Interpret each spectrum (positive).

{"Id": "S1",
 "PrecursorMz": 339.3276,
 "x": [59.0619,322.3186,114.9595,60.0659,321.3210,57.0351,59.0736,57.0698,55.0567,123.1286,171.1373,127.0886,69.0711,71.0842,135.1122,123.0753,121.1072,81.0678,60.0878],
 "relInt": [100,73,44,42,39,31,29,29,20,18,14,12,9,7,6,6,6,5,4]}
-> Tentative composition C22H43O2+. A better scan would help confirm this. Much of the strong signal is not assigned to this ion. Elutes at 4.9 min.

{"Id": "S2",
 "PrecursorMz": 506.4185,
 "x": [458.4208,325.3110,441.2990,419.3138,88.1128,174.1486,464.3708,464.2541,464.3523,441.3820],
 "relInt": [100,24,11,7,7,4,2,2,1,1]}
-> Tentative formulas, best first: C31H56NO4+ (81% of fragment height). Assuming C31H56NO4+: main product ions: 419.3138 C26H43O4+, 325.3110 C21H41O2+, 88.1128 C5H14N+. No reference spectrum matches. Elutes at 4.9 min.

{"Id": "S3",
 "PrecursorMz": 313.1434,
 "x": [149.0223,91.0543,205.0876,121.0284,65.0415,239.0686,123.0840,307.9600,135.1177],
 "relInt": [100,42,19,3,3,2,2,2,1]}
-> [M+H]+ of C19H20O4; probably Benzyl butyl phthalate, CCCCOC(=O)c1ccccc1C(=O)OCc1ccccc1 or a near isomer. A better scan would help confirm this. Elutes at 5.0 min.
Ranked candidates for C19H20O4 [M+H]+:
  Benzyl butyl phthalate, CCCCOC(=O)c1ccccc1C(=O)OCc1ccccc1 35%
  1-O-butyl 2-O-(3-methylphenyl) benzene-1,2-dicarboxylate, CCCCOC(=O)c1ccccc1C(=O)Oc1cccc(C)c1 6%
  1-O-butyl 2-O-(2-methylphenyl) benzene-1,2-dicarboxylate, CCCCOC(=O)c1ccccc1C(=O)Oc1ccccc1C 3%
  none of these 56%
Annotated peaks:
  149.0223 C8H5O3+
  91.0543 C7H7+

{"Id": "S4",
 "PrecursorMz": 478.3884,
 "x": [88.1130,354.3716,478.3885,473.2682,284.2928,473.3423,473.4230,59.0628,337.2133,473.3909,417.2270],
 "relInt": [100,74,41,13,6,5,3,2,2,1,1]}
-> Tentative formulas, best first: C29H52NO4+ (55% of fragment height). Top candidate: [M+H]+ of C29H51NO4. Assuming C29H52NO4+: main product ions: 354.3716 C23H48NO+, 88.1130 C5H14N+. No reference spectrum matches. Elutes at 5.0 min.

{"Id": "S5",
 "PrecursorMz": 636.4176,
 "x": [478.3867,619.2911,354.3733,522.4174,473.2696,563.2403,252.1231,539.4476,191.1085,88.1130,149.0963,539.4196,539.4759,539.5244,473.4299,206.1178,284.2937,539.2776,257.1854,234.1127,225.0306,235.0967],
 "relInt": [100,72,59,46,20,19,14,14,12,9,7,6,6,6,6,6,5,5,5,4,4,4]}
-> By mass alone: 149.0963 C10H13O+, 88.1130 C5H14N+. No confident formula. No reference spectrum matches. Elutes at 5.0 min.

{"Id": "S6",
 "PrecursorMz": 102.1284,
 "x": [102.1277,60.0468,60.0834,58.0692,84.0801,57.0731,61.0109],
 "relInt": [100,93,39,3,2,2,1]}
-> Tentative composition C6H16N+. Much of the strong signal is not assigned to this ion. Elutes at 5.0 min.

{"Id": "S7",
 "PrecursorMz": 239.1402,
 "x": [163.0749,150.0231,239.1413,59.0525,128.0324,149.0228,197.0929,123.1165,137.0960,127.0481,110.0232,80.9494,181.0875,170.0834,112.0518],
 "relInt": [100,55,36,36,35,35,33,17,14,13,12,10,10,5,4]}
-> Losses from the precursor: C3H6 to 197.0929. By mass alone: 123.1165 C9H15+, 110.0232 C5H4NO2+. No confident formula. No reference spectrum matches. Elutes at 5.0 min.

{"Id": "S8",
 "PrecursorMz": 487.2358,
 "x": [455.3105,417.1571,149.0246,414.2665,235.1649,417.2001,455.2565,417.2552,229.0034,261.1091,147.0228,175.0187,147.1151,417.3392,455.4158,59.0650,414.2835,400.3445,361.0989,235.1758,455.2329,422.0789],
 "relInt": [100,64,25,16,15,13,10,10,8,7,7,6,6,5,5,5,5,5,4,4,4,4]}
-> Tentative composition C24H41O6P2+. A better scan would help confirm this. Much of the strong signal is not assigned to this ion. Elutes at 5.1 min.

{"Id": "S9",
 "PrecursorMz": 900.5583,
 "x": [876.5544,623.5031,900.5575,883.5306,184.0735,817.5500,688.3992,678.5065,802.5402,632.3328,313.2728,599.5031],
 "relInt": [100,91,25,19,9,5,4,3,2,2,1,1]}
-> Tentative composition C47H83NO13P+. Elutes at 5.1 min.
Annotated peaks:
  900.5575 C47H83NO13P+ (precursor)
  883.5306 C47H80O13P+ (loss of NH3)
  184.0735 C5H15NO4P+

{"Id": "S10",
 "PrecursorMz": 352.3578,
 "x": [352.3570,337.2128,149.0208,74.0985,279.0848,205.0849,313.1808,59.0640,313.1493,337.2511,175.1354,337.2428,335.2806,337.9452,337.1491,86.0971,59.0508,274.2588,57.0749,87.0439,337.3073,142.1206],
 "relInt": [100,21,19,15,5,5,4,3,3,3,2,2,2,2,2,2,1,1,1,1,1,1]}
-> Tentative composition C23H46NO+. A better scan would help confirm this. Elutes at 5.1 min.

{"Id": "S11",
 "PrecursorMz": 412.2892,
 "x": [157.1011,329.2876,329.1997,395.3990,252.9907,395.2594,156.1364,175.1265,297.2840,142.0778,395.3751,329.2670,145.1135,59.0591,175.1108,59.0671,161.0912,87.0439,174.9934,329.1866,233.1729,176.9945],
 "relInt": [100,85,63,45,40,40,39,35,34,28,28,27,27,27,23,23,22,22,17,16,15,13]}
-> By mass alone: 161.0912 C6H13N2O3+, 157.1011 C12H13+, 87.0439 C4H7O2+. No confident formula. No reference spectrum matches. Elutes at 5.2 min.

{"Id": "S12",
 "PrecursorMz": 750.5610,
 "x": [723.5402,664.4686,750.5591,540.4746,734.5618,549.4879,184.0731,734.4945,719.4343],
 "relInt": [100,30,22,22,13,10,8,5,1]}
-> Tentative formulas, best first: C40H81NO9P+ (79% of fragment height). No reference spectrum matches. Elutes at 5.2 min.

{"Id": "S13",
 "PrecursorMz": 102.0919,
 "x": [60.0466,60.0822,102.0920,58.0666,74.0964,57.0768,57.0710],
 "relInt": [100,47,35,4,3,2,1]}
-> Tentative composition C5H12NO+. Elutes at 5.2 min.

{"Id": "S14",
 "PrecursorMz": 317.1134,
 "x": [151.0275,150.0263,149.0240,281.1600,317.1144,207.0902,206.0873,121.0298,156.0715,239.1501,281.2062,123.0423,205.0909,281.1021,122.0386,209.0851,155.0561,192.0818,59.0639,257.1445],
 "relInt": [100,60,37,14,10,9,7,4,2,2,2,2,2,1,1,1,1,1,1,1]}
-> The ion is C16H22KO4+. Much of the strong signal is not assigned to this ion. Elutes at 5.2 min.

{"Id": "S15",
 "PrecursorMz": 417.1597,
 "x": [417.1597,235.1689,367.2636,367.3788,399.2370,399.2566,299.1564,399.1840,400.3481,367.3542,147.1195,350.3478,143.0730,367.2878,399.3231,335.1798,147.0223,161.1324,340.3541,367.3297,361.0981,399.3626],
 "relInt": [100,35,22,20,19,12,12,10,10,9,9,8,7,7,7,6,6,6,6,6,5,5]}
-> Losses from the precursor: C4H8 to 361.0981. By mass alone: 161.1324 C12H17+. No confident formula. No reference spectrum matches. Elutes at 5.3 min.

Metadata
Sample origin: Mus musculus
Time: 1 year old
Material: retinal tissue
Genotype: Abca1/Abcg1 double knockout, rod specific
Project: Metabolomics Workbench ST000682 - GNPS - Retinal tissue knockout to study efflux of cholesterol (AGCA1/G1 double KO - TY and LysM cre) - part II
Keywords: Metabolomics Workbench, ST000682, MS analysis
